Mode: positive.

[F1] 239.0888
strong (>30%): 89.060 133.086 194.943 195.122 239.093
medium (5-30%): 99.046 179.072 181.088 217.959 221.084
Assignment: By mass alone: 89.060 C4H9O2+. Retention 1.4 min.

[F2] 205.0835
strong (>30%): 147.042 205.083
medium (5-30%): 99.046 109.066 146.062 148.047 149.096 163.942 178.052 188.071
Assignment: Best ion formula, uncertain: C10H14NaO3+. This scan alone may not settle the call. Retention 1.4 min.

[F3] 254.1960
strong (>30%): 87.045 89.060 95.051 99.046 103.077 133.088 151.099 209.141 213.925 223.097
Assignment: Best ion formula, uncertain: C11H28NO5+. This scan alone may not settle the call. Retention 1.4 min.

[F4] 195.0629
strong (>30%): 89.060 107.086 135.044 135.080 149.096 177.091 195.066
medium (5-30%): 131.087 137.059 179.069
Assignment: By mass alone: 89.060 C4H9O2+. Retention 1.4 min.

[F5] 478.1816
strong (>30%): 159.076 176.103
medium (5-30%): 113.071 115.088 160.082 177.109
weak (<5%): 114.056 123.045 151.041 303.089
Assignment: By mass alone: 159.076 C6H11N2O3+, 113.071 C5H9N2O+. Retention 1.5 min.

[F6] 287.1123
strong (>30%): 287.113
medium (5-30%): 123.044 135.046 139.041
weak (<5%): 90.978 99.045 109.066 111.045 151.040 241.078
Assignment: No annotation. Retention 1.5 min.

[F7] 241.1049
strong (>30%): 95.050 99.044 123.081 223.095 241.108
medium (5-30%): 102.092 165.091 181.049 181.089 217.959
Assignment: Mass differences fit H2O to 223.095. By mass alone: 102.092 C5H12NO+, 99.044 C5H7O2+. Retention 1.5 min.

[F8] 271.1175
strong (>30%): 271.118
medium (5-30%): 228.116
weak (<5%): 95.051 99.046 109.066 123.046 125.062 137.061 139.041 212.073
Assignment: Best ion formula, uncertain: C13H19O6+. May be an in-source fragment. Retention 1.5 min.

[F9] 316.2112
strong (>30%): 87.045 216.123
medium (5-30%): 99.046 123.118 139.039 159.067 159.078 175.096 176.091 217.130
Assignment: Tentative formulas, best first: C16H30NO5+ 0.51. If right, neutral C16H29NO5, [M+H]+. If C16H30NO5+: fragments: 216.123 C10H18NO4+, 87.045 C4H7O2+. Retention 1.5 min.

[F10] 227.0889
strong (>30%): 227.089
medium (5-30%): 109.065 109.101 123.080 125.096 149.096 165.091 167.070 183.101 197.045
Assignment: No annotation. Retention 1.6 min.

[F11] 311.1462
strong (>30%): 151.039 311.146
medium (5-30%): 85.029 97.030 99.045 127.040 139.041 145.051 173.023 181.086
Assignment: Likely formula C14H24O6 ([M+Na]+, ion C14H24NaO6+). This scan alone may not settle the call. Retention 1.6 min.

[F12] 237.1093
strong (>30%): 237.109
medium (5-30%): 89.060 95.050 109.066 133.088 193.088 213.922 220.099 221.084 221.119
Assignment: Likely formula C11H18O4 ([M+Na]+, ion C11H18NaO4+). Retention 1.6 min.

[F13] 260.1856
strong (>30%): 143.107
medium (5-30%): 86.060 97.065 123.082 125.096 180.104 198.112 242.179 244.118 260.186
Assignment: Ion formula C13H26NO4+; adduct and structure open. This scan alone may not settle the call. Retention 1.6 min.

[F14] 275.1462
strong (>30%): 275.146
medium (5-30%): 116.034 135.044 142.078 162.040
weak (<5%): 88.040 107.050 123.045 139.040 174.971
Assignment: Ion formula C11H24NaO6+; adduct and structure open. Another ion of the same compound would help confirm this. Retention 1.6 min.

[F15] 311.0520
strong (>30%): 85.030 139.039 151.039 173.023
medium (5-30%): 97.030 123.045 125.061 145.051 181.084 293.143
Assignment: Best ion formula, uncertain: C15H12NaO6+. Another ion of the same compound would help confirm this. Retention 1.6 min.

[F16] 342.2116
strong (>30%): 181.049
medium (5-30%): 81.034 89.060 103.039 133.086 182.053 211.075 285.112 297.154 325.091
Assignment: Mass differences fit C2H7N to 297.154. Main product ions: 297.154 C12H25O8+, 181.049 C9H9O4+, 103.039 C4H7O3+, 89.060 C4H9O2+. Best ion formula, uncertain: C14H32NO8+. Retention 1.6 min.

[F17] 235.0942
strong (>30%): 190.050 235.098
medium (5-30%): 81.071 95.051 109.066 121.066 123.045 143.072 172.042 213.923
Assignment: Unassigned. Retention 1.6 min.

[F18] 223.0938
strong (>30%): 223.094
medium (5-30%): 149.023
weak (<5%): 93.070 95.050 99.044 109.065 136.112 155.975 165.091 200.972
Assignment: Ion formula C10H16NaO4+; adduct and structure open. This scan alone may not settle the call. Retention 1.7 min.

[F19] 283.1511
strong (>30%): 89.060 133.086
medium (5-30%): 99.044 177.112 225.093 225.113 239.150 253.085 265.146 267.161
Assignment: By mass alone: 99.044 C5H7O2+, 89.060 C4H9O2+. Retention 1.7 min.

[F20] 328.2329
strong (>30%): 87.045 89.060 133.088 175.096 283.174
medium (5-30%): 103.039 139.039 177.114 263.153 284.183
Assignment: Fragments: 283.174 C12H27O7+, 87.045 C4H7O2+. Likely formula C14H30O7 ([M+NH4]+, ion C14H34NO7+). Retention 1.7 min.
Possible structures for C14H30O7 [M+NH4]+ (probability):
- CCOCCOCCOCCOCCOCCOCCO 0.30
- 2-[2-[2-[2-(2,2-diethoxyethoxy)ethoxy]ethoxy]ethoxy]ethanol, CCOC(COCCOCCOCCOCCO)OCC 0.03
- something else 0.67

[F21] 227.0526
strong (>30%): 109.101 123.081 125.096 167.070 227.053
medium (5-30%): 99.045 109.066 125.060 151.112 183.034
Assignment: By mass alone: 99.045 C5H7O2+. Retention 1.7 min.

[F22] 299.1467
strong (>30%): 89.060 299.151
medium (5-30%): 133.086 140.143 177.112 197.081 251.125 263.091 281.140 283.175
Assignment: Best ion formula, uncertain: C15H23O6+. The call may need more than this one scan. Retention 1.7 min.

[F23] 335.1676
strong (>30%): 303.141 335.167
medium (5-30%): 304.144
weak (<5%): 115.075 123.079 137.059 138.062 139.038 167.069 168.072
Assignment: Best ion formula, uncertain: C13H28NaO8+. Another ion of the same compound would help confirm this. Retention 1.7 min.

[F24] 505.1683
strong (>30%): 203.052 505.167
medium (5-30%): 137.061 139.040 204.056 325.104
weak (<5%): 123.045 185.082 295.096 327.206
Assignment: Tentatively Hovetrichoside A, COc1cc(C(CO)C(OC2OC(CO)C(O)C(O)C2O)c2ccc(O)c(OC)c2)ccc1O or a related isomer (C23H30O11, [M+Na]+). This scan alone may not settle the call. Retention 1.7 min.

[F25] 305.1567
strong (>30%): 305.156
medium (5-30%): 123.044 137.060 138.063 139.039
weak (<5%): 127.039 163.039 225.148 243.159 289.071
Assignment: Ion formula C12H26NaO7+; adduct and structure open. Another ion of the same compound would help confirm this. Retention 1.7 min.

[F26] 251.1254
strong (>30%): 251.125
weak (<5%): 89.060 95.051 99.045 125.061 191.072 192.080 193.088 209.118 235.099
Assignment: Ion formula C12H20NaO4+; adduct and structure open. This scan alone may not settle the call. Retention 1.7 min.

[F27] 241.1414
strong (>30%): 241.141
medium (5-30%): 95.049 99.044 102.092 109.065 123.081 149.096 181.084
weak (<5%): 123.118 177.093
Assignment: Best ion formula, uncertain: C11H22NaO4+. This scan alone may not settle the call. Retention 1.7 min.

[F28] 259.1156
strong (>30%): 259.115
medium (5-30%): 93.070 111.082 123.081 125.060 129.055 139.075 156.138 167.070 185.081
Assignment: Best ion formula, uncertain: C10H20NaO6+. May be an in-source fragment. Retention 1.7 min.

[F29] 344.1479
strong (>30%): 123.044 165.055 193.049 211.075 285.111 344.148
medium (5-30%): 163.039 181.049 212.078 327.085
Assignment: Likely calcium adduct ion: CaC13H26N3O5+. Retention 1.7 min.

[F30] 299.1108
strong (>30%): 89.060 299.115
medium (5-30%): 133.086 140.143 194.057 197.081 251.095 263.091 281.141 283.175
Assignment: Mass differences fit 2 H2O to 263.091. Best ion formula, uncertain: C14H19O7+. This scan alone may not settle the call. Retention 1.7 min.

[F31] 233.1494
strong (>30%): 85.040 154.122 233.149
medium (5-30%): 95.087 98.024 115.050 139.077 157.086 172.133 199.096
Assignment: Main product ions: 172.133 C9H18NO2+, 157.086 C8H13O3+, 154.122 C9H16NO+, 115.050 C4H7N2O2+, 98.024 C4H4NO2+, 85.040 C3H5N2O+. Likely formula C10H20N2O4 ([M+H]+, ion C10H21N2O4+). Retention 1.7 min.

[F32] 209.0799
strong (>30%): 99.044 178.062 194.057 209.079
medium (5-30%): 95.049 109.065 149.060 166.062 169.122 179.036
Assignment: Mass differences fit C2H4O2 to 149.060. Tentative formulas, best first: C11H13O4+ 0.51. If C11H13O4+: main product ions: 109.065 C7H9O+, 99.044 C5H7O2+, 95.049 C6H7O+. Retention 1.7 min.

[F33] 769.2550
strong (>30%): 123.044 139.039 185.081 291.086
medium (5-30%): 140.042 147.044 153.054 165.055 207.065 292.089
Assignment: Fragment formulas: 185.081 C9H13O4+, 139.039 C7H7O3+, 123.044 C7H7O2+. Best ion formula, uncertain: C35H45O19+. Retention 1.8 min.

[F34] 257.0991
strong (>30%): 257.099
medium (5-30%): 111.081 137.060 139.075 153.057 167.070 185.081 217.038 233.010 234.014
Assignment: Ion formula C10H18NaO6+; adduct and structure open. Another ion of the same compound would help confirm this. Retention 1.8 min.

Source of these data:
Listed for the study as a whole: Homo sapiens, environmental samples
Acquired on: Orbitrap (Q-Exactive)
Study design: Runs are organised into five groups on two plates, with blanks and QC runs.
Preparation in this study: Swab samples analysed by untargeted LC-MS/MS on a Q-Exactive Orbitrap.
This injection: material: swab
